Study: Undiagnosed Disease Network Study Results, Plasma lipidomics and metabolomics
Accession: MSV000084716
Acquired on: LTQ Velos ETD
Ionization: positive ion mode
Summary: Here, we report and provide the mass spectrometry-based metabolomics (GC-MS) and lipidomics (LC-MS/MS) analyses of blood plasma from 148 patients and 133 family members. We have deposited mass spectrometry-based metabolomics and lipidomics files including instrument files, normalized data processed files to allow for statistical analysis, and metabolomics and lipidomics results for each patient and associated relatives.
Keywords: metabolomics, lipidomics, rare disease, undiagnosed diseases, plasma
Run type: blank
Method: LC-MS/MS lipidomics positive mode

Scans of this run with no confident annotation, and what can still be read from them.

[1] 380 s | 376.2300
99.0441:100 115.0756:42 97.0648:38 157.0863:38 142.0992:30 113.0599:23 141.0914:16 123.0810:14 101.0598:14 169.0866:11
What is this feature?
Formula candidates: C16H35NNaO7+ 0.76. The first would be C16H35NO7 as [M+Na]+. If C16H35NNaO7+: fragments: 169.0866 C9H13O3+, 157.0863 C8H13O3+, 141.0914 C8H13O2+, 123.0810 C8H11O+, 115.0756 C6H11O2+, 113.0599 C6H9O2+, 101.0598 C5H9O2+, 99.0441 C5H7O2+, 97.0648 C6H9O+. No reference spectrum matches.

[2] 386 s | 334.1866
97.0648:100[C6H9O+] 99.0440:83[C5H7O2+] 113.0600:71[C6H9O2+] 101.0598:64[C5H9O2+] 169.0856:53[C9H13O3+] 131.0703:50[C6H11O3+] 123.0809:38[C8H11O+] 111.0807:31[C7H11O+] 115.0753:31[C6H11O2+] 215.1282:30[C11H19O4+]
Identity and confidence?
Likely formula C15H24O7 ([M+NH4]+, ion C15H28NO7+). A better scan would help confirm this. Estimated probability 0.75.

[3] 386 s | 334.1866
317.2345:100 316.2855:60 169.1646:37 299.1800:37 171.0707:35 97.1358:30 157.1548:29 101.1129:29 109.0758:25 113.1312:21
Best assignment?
Composition C15H28NO7+; not identified further. A better scan would help confirm this. Some main peaks are unassigned, so the spectrum may be mixed.

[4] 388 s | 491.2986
99.0441:100[C5H7O2+] 97.0648:99[C6H9O+] 101.0597:61[C5H9O2+] 115.0757:57[C6H11O2+] 113.0598:56[C6H9O2+] 123.0805:51[C8H11O+] 131.0706:45[C6H11O3+] 111.0807:42[C7H11O+] 474.4671:41 95.0855:23[C7H11+]
Best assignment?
Tentative composition C23H43N2O9+. Estimated probability 0.57.

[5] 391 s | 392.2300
99.0441:100[C5H7O2+] 97.0646:87[C6H9O+] 113.0597:80[C6H9O2+] 115.0752:76[C6H11O2+] 157.0860:60[C8H13O3+] 101.0596:41[C5H9O2+] 169.0860:40[C9H13O3+] 123.0805:39[C8H11O+] 149.0236:35[C8H5O3+] 374.2581:28
Best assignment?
Tentative composition C18H34NO8+. Estimated probability 0.64.

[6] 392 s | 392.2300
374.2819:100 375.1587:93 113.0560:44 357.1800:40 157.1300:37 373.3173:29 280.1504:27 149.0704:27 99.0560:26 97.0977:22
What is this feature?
Tentative composition C18H34NO8+. A better scan would help confirm this. Some main peaks are unassigned, so the spectrum may be mixed.

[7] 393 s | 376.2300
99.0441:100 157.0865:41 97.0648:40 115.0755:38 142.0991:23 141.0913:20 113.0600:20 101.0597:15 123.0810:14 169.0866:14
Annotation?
Formula candidates: C16H35NNaO7+ 0.78. The first would be C16H35NO7 as [M+Na]+. If C16H35NNaO7+: peaks explained: 169.0866 C9H13O3+, 157.0865 C8H13O3+, 141.0913 C8H13O2+, 123.0810 C8H11O+, 115.0755 C6H11O2+, 113.0600 C6H9O2+, 101.0597 C5H9O2+, 99.0441 C5H7O2+, 97.0648 C6H9O+. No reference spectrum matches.

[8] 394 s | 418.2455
401.3028:100 123.0807:69[C8H11O+] 331.2972:52 360.8342:49 121.1013:36[C9H13+] 137.0957:34[C9H13O+] 109.1015:34[C8H13+] 97.0653:33[C6H9O+] 123.1176:31[C9H15+] 95.0850:31[C7H11+]
What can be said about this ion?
Tentative composition C20H36NO8+. A better scan would help confirm this. Estimated probability 0.71.
